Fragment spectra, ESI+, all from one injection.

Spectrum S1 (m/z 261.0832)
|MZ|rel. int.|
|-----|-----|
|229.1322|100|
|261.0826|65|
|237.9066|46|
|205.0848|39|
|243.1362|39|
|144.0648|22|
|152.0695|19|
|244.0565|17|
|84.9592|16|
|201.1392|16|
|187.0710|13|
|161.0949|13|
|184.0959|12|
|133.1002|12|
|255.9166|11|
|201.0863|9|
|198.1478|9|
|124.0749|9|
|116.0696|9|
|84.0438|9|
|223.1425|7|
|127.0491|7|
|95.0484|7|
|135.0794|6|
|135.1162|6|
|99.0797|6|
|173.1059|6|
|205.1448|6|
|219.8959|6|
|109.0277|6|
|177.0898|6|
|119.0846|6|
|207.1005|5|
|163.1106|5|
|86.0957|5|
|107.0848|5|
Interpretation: The ion is C11H14N2NaO4+. Another ion of the same compound would help confirm this. Eluted at 4.0 min.

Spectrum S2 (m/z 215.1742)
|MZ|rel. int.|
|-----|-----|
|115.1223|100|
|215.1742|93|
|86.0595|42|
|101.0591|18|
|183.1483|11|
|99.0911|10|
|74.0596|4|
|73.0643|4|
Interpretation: C11H23N2O2+; most likely C11H22N2O2 as [M+H]+. No structure assigned. Eluted at 4.0 min.
Fragment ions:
- 215.1742: C11H23N2O2+ (precursor)
- 183.1483: C10H19N2O+
- 115.1223: C6H15N2+
- 101.0591: C5H9O2+
- 99.0911: C5H11N2+
- 86.0595: C4H8NO+
- 74.0596: C3H8NO+
- 73.0643: C4H9O+

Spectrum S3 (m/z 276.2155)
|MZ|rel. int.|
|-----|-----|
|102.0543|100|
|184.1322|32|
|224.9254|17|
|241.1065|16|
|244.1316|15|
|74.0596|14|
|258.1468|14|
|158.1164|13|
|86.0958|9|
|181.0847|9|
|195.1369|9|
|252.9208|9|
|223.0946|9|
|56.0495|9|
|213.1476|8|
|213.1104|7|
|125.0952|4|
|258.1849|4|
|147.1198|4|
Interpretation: Best ion formula, uncertain: C14H30NO4+. The call may need more than this one scan. Eluted at 4.0 min.
Fragment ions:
- 213.1476: C12H21O3+
- 195.1369: C12H19O2+
- 158.1164: C8H16NO2+
- 125.0952: C8H13O+
- 102.0543: C4H8NO2+
- 86.0958: C5H12N+
- 74.0596: C3H8NO+
- 56.0495: C3H6N+

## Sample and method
Listed for the study as a whole: environmental samples, Synechococcus
MS platform: Q Exactive Plus
Preparation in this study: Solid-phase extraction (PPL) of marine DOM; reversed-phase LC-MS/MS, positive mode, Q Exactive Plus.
Material: algal extract
Method: positive mode MS2, Q Exactive Plus
Data set: DOM Inter-Laboratory-LCMS-2021-Lab030
Keywords: DOM, Interlab study
Accession: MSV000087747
